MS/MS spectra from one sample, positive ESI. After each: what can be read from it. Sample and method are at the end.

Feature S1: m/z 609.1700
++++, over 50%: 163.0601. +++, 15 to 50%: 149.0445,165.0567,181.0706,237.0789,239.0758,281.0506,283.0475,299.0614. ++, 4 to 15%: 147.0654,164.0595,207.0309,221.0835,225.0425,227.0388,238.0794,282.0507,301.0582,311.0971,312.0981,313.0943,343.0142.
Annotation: Formula candidates: C30H29N2O12+ 0.14. RT 990 s.

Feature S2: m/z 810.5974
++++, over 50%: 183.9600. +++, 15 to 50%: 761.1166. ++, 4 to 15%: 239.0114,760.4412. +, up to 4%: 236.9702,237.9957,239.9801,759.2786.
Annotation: The ion is C46H85NO8P+. Some main peaks are unassigned, so the spectrum may be mixed. RT 1213 s.

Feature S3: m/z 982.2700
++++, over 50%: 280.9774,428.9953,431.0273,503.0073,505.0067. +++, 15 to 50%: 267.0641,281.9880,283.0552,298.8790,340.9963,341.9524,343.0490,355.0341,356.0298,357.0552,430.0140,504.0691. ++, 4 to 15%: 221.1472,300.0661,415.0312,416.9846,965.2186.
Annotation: Likely siloxane background ion. This scan alone may not settle the call. RT 1479 s.

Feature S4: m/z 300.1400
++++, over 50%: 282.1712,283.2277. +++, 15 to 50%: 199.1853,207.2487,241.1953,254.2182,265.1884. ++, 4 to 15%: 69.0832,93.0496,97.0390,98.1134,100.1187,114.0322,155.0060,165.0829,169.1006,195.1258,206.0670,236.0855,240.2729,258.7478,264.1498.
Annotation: Small ions: 169.1006 C13H13+, 97.0390 C4H5N2O+. RT 1537 s.

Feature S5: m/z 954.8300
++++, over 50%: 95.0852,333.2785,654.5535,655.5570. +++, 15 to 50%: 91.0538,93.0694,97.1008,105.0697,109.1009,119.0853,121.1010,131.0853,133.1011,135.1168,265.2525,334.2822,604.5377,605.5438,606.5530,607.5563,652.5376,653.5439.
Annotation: Small ions: 135.1168 C10H15+, 133.1011 C10H13+, 131.0853 C10H11+, 121.1010 C9H13+, 119.0853 C9H11+, 109.1009 C8H13+, 105.0697 C8H9+, 97.1008 C7H13+, 95.0852 C7H11+, 93.0694 C7H9+, 91.0538 C7H7+. Commonly read as 91.0538 (benzyl or tropylium), though other structures fit. RT 1676 s.

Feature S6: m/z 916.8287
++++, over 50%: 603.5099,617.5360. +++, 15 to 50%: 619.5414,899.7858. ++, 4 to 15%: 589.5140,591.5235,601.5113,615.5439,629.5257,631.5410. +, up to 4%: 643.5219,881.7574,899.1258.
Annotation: The ion is C58H110NO6+. This scan alone may not settle the call. RT 1702 s.

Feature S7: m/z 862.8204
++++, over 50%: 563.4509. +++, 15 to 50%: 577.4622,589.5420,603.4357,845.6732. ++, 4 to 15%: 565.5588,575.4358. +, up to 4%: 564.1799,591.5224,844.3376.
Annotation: Best ion formula, uncertain: C55H108NO5+. This ion alone may not settle the call. Some main peaks are unassigned, so the spectrum may be mixed. RT 1737 s.

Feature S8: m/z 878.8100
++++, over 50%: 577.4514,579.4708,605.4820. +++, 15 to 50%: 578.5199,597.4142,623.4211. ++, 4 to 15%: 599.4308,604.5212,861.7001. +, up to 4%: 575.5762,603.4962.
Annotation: The ion is C55H108NO6+. This scan alone may not settle the call. Some main peaks are unassigned, so the spectrum may be mixed. RT 1765 s.

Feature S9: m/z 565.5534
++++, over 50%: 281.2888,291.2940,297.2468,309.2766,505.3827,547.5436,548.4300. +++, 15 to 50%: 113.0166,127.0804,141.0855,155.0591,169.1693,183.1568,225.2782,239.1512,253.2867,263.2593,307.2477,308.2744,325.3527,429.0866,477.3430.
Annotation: Best ion formula, uncertain: C37H73O3+. Some main peaks are unassigned, so the spectrum may be mixed. RT 1782 s.

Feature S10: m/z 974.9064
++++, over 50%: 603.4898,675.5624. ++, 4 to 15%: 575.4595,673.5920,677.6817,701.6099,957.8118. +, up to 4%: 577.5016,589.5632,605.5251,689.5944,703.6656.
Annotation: The ion is C62H120NO6+. Some main peaks are unassigned, so the spectrum may be mixed. RT 1820 s.

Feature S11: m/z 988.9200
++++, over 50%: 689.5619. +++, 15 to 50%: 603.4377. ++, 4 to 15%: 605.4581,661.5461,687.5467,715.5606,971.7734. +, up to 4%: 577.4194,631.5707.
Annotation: Best ion formula, uncertain: C63H122NO6+. Some main peaks are unassigned, so the spectrum may be mixed. RT 1839 s.

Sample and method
Organism or sample type: Homo sapiens
Instrument: LTQ Velos ETD
Material: blood plasma
Clinical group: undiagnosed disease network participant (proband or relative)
Method: LC-MS/MS lipidomics positive mode
Title: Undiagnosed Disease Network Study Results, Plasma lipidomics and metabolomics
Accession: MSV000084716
